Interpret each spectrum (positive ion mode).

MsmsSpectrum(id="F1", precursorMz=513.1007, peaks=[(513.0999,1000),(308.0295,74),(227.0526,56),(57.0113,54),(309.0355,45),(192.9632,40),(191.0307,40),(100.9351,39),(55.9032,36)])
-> Ion C23H22NaO12+, likely [M+Na]+ of C23H22O12; structure open.

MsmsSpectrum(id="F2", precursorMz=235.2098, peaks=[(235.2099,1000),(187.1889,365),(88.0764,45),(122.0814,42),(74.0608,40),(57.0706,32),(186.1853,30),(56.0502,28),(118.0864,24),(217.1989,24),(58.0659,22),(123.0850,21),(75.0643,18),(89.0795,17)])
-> The ion is C12H28NO3+. The selected precursor is its M+1 isotope peak.

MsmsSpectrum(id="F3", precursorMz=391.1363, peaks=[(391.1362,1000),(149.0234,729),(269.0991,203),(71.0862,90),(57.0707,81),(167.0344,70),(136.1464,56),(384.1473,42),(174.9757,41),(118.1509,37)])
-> Low-mass fragments fit 149.0234 C8H5O3+. Often a marker: 149.0234 (phthalate); isomers are possible.

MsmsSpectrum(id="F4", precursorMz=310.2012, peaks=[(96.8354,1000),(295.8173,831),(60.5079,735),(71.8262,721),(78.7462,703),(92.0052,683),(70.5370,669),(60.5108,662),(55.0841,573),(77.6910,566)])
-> Best ion formula, uncertain: C17H28NO4+. Some main peaks are unassigned, so the spectrum may be mixed.

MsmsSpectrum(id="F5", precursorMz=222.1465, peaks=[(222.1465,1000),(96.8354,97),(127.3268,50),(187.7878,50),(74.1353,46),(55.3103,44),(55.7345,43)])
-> The ion is C11H21NNaO2+. Another ion of the same compound would help confirm this.

MsmsSpectrum(id="F6", precursorMz=221.0809, peaks=[(221.0808,1000,"C12H13O4+ (precursor)"),(206.0575,79,"C11H10O4+•"),(205.0500,10,"C11H9O4+")])
-> Ion C12H13O4+, likely [M+H]+ of C12H12O4; structure open.

MsmsSpectrum(id="F7", precursorMz=181.1223, peaks=[(181.1223,1000,"C11H17O2+ (precursor)"),(135.1170,233,"C10H15+"),(163.1117,189,"C11H15O+"),(107.0860,138,"C8H11+"),(121.1016,86,"C9H13+"),(95.0859,83,"C7H11+"),(145.1007,63,"C11H13+"),(139.0755,54,"C8H11O2+"),(93.0703,41,"C7H9+"),(81.0705,27,"C6H9+"),(69.0706,22,"C5H9+"),(123.0803,21,"C8H11O+"),(125.0598,17,"C7H9O2+"),(121.0657,15,"C8H9O+")])
-> [M+H]+ of C11H16O2, probably Dihydroactinidiolide, CC1(C)CCCC2(C)OC(=O)C=C12.
Structure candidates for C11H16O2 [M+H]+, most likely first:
- Dihydroactinidiolide, CC1(C)CCCC2(C)OC(=O)C=C12 83%
- none of these 17%

MsmsSpectrum(id="F8", precursorMz=207.0653, peaks=[(207.0652,1000,"C11H11O4+ (precursor)"),(192.0418,29,"C10H8O4+•"),(164.0472,14,"C9H8O3+•"),(74.0894,6),(73.0657,6)])
-> Tentatively Eugenin, COc1cc(O)c2c(=O)cc(C)oc2c1 or a related isomer (C11H10O4, [M+H]+).
Structure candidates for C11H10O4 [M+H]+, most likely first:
- Eugenin, COc1cc(O)c2c(=O)cc(C)oc2c1 39%
- 5-hydroxy-6-methoxy-2-methylchromen-4-one, COc1ccc2oc(C)cc(=O)c2c1O 7%
- 7-hydroxy-5-methoxy-3-methylchromen-2-one, COc1cc(O)cc2oc(=O)c(C)cc12 4%
- none of these 50%

MsmsSpectrum(id="F9", precursorMz=500.3220, peaks=[(257.2263,1000,"C19H29+"),(303.2314,168),(109.1018,163,"C8H13+"),(201.1639,135,"C15H21+"),(149.1327,134,"C11H17+"),(175.1483,115,"C13H19+"),(95.0860,114,"C7H11+"),(161.1328,94,"C12H17+"),(147.1169,84,"C11H15+"),(81.0706,80,"C6H9+"),(285.2205,79),(257.2511,77),(74.0925,66),(107.0858,61,"C8H11+")])
-> Best ion formula, uncertain: C26H46NO8+.

MsmsSpectrum(id="F10", precursorMz=250.1075, peaks=[(250.1075,1000,"C13H16NO4+ (precursor)"),(209.0811,825,"C11H13O4+"),(191.0703,363,"C11H11O3+"),(135.0814,51,"C9H11O+"),(109.1429,46),(177.8359,42),(52.9357,41),(163.0756,41,"C10H11O2+"),(123.1159,41)])
-> Best ion formula, uncertain: C13H16NO4+.

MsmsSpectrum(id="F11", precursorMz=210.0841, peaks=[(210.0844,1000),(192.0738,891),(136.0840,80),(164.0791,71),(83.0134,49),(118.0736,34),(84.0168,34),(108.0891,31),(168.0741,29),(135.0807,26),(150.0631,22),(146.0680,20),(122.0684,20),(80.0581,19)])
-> The ion is C11H13O4+. The selected precursor is its M+1 isotope peak.

MsmsSpectrum(id="F12", precursorMz=290.2690, peaks=[(290.2690,1000,"C16H36NO3+ (precursor)"),(242.2478,281,"C15H32NO+"),(88.0764,92,"C4H10NO+"),(74.0608,48,"C3H8NO+"),(122.0815,39,"C4H12NO3+"),(56.0504,36,"C3H6N+"),(58.0660,35,"C3H8N+"),(57.0709,28,"C4H9+"),(118.0869,26,"C5H12NO2+"),(71.0863,22,"C5H11+"),(272.2587,14,"C16H34NO2+"),(242.2731,11),(86.0607,11),(85.1017,9)])
-> Ion C16H36NO3+, likely [M+H]+ of C16H35NO3; structure open.
Structure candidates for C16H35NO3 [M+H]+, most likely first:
- N,N-bis(2-hydroxyethyl)dodecan-1-amine oxide, CCCCCCCCCCCC[N+]([O-])(CCO)CCO 49%
- none of these 51%

MsmsSpectrum(id="F13", precursorMz=419.1338, peaks=[(209.0807,1000,"C11H13O4+"),(191.0702,161,"C11H11O3+"),(377.1233,135,"C19H21O8+"),(151.0390,58,"C8H7O3+"),(265.1066,41),(359.1118,35),(167.0704,32),(263.0905,26)])
-> Ion C21H23O9+, likely [M+H]+ of C21H22O9; structure open.

MsmsSpectrum(id="F14", precursorMz=475.1965, peaks=[(237.1120,1000,"C13H17O4+"),(219.1016,441,"C13H15O3+"),(204.0783,86),(237.0876,36),(177.0556,33),(212.9022,26),(423.3547,25),(335.6623,23),(62.9431,22)])
-> Best ion formula, uncertain: C25H31O9+.

MsmsSpectrum(id="F15", precursorMz=497.1782, peaks=[(497.1786,1000,"C25H30NaO9+ (precursor)"),(261.0730,383,"C12H14NaO5+"),(259.0936,306),(427.1373,166,"C21H24NaO8+"),(315.1204,118,"C16H20NaO5+"),(313.1033,59),(73.0845,48),(191.0313,41,"C8H8NaO4+"),(382.8862,40),(69.0638,37)])
-> Best ion formula, uncertain: C25H30NaO9+. Another ion of the same compound would help confirm this.

MsmsSpectrum(id="F16", precursorMz=465.1753, peaks=[(209.0808,1000,"C11H13O4+"),(207.0652,273,"C11H11O4+"),(191.0701,272,"C11H11O3+"),(224.1040,112,"C12H16O4+•"),(405.1557,41,"C21H25O8+"),(135.0801,34),(189.0549,24)])
-> Ion C23H29O10+, likely [M+H]+ of C23H28O10; structure open.

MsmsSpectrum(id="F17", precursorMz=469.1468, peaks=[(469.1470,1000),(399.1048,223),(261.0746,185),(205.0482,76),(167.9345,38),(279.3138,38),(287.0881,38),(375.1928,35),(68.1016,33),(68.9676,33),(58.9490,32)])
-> Tentative formulas, best first: C23H26NaO9+ (47% of fragment height).

MsmsSpectrum(id="F18", precursorMz=377.1958, peaks=[(209.0810,1000,"C11H13O4+"),(191.0701,188,"C11H11O3+"),(151.0390,45,"C8H7O3+"),(265.1063,32),(359.1127,23),(263.0901,20)])
-> Best ion formula, uncertain: C21H29O6+.

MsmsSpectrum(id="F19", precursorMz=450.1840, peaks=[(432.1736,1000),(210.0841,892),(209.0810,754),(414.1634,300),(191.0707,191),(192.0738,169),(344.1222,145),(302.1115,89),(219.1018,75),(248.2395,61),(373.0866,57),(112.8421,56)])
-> The ion is C23H29O9+. The selected precursor is its M+1 isotope peak.

MsmsSpectrum(id="F20", precursorMz=471.1625, peaks=[(471.1622,1000,"C23H28NaO9+ (precursor)"),(263.0891,712,"C12H16NaO5+"),(231.0629,315,"C11H12NaO4+"),(453.1503,173),(286.0323,38),(72.0168,29),(276.7589,29),(101.0971,27),(245.0772,27)])
-> Best ion formula, uncertain: C23H28NaO9+.
Structure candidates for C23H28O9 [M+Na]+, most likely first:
- 4'-Methoxydimadisone, COc1cc(OC)c(C(C)=O)c(O)c1CCOCCc1c(O)cc(OC)c(C(C)=O)c1O 17%
- none of these 83%

MsmsSpectrum(id="F21", precursorMz=494.2386, peaks=[(209.0810,1000,"C11H13O4+"),(191.0706,160,"C11H11O3+"),(449.1799,105),(431.1700,87,"C23H27O8+"),(274.9947,25),(431.3887,25),(177.8265,22),(161.0777,21)])
-> Best ion formula, uncertain: C25H36NO9+.

MsmsSpectrum(id="F22", precursorMz=429.1545, peaks=[(233.0809,1000,"C13H13O4+"),(429.1544,538,"C23H25O8+ (precursor)"),(221.0807,354,"C12H13O4+"),(209.0811,131,"C11H13O4+"),(191.0702,36),(197.0811,32)])
-> Best ion formula, uncertain: C23H25O8+.

MsmsSpectrum(id="F23", precursorMz=599.4096, peaks=[(599.4078,1000,"C40H55O4+ (precursor)"),(221.1537,836,"C14H21O2+"),(165.0915,487,"C10H13O2+"),(147.0805,191,"C10H11O+"),(203.1423,166),(93.0703,136,"C7H9+"),(121.1011,122,"C9H13+"),(105.0699,107,"C8H9+"),(157.1011,96,"C12H13+"),(507.3515,94),(143.0867,91,"C11H11+"),(163.1125,86,"C11H15O+"),(391.2608,86),(81.0702,76,"C6H9+")])
-> Best ion formula, uncertain: C40H55O4+.

MsmsSpectrum(id="F24", precursorMz=461.1807, peaks=[(209.0809,1000,"C11H13O4+"),(57.0708,553,"C4H9+"),(237.1122,487,"C13H17O4+"),(219.1017,277,"C13H15O3+"),(191.0704,158,"C11H11O3+"),(167.0703,62,"C9H11O3+"),(377.1227,58),(85.0654,48,"C5H9O+"),(151.0392,45,"C8H7O3+"),(359.1126,43,"C19H19O7+"),(204.0782,41),(225.1125,40,"C12H17O4+"),(237.0754,29),(135.0806,27)])
-> Best ion formula, uncertain: C24H29O9+.

MsmsSpectrum(id="F25", precursorMz=479.1912, peaks=[(209.0809,1000,"C11H13O4+"),(191.0701,152,"C11H11O3+"),(291.1238,57,"C16H19O5+"),(167.0707,26),(320.0760,22),(161.0888,22),(93.1143,22),(450.6811,22)])
-> Best ion formula, uncertain: C24H31O10+.
Structure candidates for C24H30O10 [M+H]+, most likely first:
- COc1c(C)c(O)c(C(C)=O)c(O)c1Cc1c(O)c(CC(O)C(C)(C)O)c(O)c(C(C)=O)c1O 13%
- none of these 87%

MsmsSpectrum(id="F26", precursorMz=485.1781, peaks=[(485.1779,1000,"C24H30NaO9+ (precursor)"),(277.1046,664,"C13H18NaO5+"),(231.0628,349,"C11H12NaO4+"),(288.9587,106),(333.3174,103),(93.0523,98),(120.0090,96),(50.0037,84)])
-> Best ion formula, uncertain: C24H30NaO9+.

MsmsSpectrum(id="F27", precursorMz=367.1878, peaks=[(231.0630,1000,"C11H12NaO4+"),(367.1883,742,"C21H28NaO4+ (precursor)"),(96.8338,38)])
-> The ion is C21H28NaO4+. Another ion of the same compound would help confirm this.

MsmsSpectrum(id="F28", precursorMz=367.1878, peaks=[(367.1881,1000,"C21H28NaO4+ (precursor)"),(231.0629,972,"C11H12NaO4+")])
-> Best ion formula, uncertain: C21H28NaO4+. This scan alone may not settle the call.

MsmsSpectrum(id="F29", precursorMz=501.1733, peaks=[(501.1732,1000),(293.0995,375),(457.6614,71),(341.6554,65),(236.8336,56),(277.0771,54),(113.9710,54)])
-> Tentative formulas, best first: C19H34O13P+ (46% of fragment height).
